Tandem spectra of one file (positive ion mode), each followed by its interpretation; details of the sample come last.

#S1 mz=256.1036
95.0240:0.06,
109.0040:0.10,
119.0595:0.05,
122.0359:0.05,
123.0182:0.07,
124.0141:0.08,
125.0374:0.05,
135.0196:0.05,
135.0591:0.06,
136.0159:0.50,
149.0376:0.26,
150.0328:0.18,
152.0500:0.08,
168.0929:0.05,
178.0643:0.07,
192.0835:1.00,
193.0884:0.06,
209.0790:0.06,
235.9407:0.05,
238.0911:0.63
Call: Fragments with one fitting formula: 123.0182 C5H3N2O2+, 119.0595 C7H7N2+, 95.0240 C4H3N2O+. tR 1.5 min.

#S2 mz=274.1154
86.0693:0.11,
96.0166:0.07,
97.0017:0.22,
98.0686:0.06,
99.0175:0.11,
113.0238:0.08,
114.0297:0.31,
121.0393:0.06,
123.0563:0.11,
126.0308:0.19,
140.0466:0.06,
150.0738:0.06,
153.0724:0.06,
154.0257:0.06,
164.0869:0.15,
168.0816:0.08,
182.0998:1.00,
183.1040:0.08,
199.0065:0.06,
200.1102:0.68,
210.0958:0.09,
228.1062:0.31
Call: Fragments with one fitting formula: 113.0238 C5H5O3+. tR 2.4 min.

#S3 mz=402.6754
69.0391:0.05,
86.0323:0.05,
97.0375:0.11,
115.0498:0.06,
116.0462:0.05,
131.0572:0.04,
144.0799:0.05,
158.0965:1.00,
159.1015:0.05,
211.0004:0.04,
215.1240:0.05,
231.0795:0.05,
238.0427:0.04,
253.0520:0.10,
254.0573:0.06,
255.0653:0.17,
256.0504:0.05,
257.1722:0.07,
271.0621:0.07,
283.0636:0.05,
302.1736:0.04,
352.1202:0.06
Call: Fragments with one fitting formula: 158.0965 C11H12N+, 144.0799 C10H10N+, 115.0498 C4H7N2O2+. tR 2.8 min.

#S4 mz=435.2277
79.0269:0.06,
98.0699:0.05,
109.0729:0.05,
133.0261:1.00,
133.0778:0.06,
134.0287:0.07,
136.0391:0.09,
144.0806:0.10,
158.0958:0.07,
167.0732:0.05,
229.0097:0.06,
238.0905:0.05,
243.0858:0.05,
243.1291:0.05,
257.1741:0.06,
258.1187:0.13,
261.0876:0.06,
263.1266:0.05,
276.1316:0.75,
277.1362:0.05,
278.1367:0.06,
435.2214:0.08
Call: Fragments with one fitting formula: 158.0958 C11H12N+, 144.0806 C10H10N+. tR 2.9 min.

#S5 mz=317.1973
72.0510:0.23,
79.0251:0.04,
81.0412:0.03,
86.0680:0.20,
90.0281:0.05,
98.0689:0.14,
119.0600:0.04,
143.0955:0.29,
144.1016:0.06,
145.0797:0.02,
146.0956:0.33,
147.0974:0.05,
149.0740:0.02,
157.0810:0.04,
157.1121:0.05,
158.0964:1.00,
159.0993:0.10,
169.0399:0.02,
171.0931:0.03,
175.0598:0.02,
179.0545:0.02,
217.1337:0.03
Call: Fragments with one fitting formula: 158.0964 C11H12N+, 146.0956 C10H12N+. tR 2.9 min.

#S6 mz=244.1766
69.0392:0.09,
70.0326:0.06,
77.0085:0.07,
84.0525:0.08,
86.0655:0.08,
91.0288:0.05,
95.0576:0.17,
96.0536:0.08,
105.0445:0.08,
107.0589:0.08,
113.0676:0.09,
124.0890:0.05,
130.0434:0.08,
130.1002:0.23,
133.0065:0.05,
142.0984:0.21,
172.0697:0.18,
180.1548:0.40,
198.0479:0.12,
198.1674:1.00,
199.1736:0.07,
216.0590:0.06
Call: No confident match or formula. tR 3.1 min.

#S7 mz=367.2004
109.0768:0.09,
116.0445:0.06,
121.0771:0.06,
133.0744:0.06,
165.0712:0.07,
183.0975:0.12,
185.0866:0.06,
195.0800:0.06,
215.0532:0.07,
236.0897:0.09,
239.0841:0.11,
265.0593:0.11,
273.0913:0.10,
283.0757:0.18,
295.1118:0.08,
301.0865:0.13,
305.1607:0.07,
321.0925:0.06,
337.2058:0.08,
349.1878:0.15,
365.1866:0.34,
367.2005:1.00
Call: Tentative composition C22H27N2O3+. A better scan would help confirm this. tR 3.1 min.

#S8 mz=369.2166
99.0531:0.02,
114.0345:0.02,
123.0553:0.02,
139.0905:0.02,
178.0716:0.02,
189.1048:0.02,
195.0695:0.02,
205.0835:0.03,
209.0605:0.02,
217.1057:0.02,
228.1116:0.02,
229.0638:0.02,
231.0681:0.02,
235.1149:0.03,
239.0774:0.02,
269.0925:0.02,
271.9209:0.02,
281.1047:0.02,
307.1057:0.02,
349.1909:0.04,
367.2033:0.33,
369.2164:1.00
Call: Fragments with one fitting formula: 123.0553 C6H7N2O+. Ranked ion formulas (unconfirmed): C22H29N2O3+ (score 0.40, explains 43%). tR 3.2 min.

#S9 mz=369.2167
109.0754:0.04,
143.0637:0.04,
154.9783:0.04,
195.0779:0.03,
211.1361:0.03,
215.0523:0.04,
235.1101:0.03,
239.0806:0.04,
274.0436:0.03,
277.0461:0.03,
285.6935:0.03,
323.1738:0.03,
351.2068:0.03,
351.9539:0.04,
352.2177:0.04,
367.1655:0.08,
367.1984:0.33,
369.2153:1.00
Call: Precursor loses C2H6O to 323.1738. Fragments with one fitting formula: 109.0754 C6H9N2+. tR 3.2 min.

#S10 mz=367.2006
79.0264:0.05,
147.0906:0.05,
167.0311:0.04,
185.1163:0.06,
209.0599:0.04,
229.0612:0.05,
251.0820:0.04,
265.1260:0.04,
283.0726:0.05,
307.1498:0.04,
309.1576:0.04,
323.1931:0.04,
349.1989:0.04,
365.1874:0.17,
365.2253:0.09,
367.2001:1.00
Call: Tentative composition C22H27N2O3+. A better scan would help confirm this. tR 3.3 min.

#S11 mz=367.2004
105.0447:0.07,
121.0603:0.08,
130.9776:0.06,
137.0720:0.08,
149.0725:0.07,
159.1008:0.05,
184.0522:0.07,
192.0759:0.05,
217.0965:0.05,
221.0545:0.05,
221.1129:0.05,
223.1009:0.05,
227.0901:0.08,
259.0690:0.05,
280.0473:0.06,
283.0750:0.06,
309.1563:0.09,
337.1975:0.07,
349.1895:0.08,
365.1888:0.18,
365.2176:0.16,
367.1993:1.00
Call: Tentative composition C22H27N2O3+. A better scan would help confirm this. tR 3.3 min.

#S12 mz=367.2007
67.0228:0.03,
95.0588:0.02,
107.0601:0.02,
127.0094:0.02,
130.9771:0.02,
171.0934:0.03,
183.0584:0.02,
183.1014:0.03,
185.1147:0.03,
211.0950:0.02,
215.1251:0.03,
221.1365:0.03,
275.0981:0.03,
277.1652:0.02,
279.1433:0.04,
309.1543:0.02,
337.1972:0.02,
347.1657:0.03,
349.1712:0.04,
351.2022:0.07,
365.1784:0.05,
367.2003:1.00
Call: Tentative composition C22H27N2O3+. A better scan would help confirm this. tR 3.3 min.

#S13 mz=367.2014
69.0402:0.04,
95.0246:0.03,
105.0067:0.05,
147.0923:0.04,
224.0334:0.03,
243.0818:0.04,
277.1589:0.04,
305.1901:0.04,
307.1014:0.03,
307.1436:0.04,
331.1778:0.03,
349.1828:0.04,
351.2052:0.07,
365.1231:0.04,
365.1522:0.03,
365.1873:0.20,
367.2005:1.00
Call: Tentative composition C22H27N2O3+. A better scan would help confirm this. tR 3.4 min.

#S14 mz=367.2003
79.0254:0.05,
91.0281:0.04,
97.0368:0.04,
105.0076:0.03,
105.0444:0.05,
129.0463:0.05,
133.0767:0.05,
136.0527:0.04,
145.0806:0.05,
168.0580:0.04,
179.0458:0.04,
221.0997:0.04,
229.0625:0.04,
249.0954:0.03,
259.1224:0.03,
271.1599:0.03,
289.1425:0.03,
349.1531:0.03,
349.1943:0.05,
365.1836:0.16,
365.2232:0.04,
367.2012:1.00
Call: Tentative composition C22H27N2O3+. A better scan would help confirm this. tR 3.4 min.

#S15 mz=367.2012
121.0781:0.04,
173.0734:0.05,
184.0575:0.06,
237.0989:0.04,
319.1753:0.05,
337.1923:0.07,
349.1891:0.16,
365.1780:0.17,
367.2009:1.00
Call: Tentative composition C22H27N2O3+. A better scan would help confirm this. tR 3.5 min.

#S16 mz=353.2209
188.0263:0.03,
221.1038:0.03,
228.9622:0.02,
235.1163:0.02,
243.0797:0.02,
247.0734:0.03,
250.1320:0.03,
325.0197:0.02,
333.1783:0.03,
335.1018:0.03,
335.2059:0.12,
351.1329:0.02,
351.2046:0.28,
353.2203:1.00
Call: Tentative composition C20H30N2NaO2+. A better scan would help confirm this. tR 4.1 min.

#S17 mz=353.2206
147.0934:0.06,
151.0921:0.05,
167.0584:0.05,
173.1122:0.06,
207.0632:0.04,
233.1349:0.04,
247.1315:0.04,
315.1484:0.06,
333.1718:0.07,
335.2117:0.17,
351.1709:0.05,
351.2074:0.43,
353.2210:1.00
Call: Tentative composition C20H30N2NaO2+. A better scan would help confirm this. tR 4.1 min.

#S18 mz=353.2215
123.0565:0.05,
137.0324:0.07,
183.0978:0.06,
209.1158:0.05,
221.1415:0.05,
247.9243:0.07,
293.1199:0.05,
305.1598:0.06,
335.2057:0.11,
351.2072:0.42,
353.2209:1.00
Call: Tentative composition C20H30N2NaO2+. A better scan would help confirm this. tR 4.1 min.

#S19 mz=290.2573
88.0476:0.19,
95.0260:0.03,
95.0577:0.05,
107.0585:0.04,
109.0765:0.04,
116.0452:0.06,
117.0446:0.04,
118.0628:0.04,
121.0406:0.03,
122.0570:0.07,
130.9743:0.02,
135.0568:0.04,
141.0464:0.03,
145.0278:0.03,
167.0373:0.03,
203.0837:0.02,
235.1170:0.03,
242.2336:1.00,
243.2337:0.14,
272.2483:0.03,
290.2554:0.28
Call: No annotation. tR 4.3 min.

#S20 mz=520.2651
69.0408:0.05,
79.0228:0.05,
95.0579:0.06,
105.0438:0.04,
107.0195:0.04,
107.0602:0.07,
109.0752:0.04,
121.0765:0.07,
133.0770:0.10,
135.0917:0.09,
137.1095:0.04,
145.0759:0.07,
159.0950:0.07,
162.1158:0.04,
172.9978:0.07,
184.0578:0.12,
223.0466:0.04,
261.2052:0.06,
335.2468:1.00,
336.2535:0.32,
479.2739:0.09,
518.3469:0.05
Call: Fragments with one fitting formula: 145.0759 C9H9N2+, 135.0917 C8H11N2+, 107.0602 C6H7N2+. tR 4.5 min.

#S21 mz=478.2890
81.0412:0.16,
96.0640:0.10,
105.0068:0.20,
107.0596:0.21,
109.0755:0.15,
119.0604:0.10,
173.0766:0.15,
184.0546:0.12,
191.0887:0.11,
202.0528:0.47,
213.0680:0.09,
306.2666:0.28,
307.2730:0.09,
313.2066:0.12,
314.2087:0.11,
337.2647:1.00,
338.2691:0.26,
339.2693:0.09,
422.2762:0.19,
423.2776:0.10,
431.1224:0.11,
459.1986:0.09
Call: Fragments with one fitting formula: 119.0604 C7H7N2+, 109.0755 C6H9N2+, 107.0596 C6H7N2+. tR 4.9 min.

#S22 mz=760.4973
184.0525:0.01 <C12H8O2+•>,
647.4286:0.01,
660.4426:0.01,
661.4580:0.01,
688.4363:0.05,
689.4462:0.03,
690.4437:0.01,
703.4439:0.01,
704.4448:0.01,
706.4205:0.01,
732.5048:0.02,
733.5017:0.01,
742.5001:0.01,
743.4953:0.01 <C37H66N7NaO7+•>,
758.4623:0.01,
760.4973:1.00 <C37H67N7NaO8+ precursor>
Call: Tentatively Ternatin, CCC(C)C1NC(=O)C(C(O)C(C)C)NC(=O)C(C)N(C)C(=O)C(C)N(C)C(=O)C(CC(C)C)NC(=O)C(CC(C)C)N(C)C(=O)C(C)N(C)C1=O or a related isomer (C37H67N7O8, [M+Na]+). tR 5.0 min.
Candidates for C37H67N7O8 [M+Na]+, with the chance of each: Ternatin, CCC(C)C1NC(=O)C(C(O)C(C)C)NC(=O)C(C)N(C)C(=O)C(C)N(C)C(=O)C(CC(C)C)NC(=O)C(CC(C)C)N(C)C(=O)C(C)N(C)C1=O (54%) | not listed (46%)

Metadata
Source: Trametes versicolor
MS platform: impact HD
Sample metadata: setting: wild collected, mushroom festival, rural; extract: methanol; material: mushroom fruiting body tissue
Project: Mount Pisgah Mushrooms 2019 Samples
MassIVE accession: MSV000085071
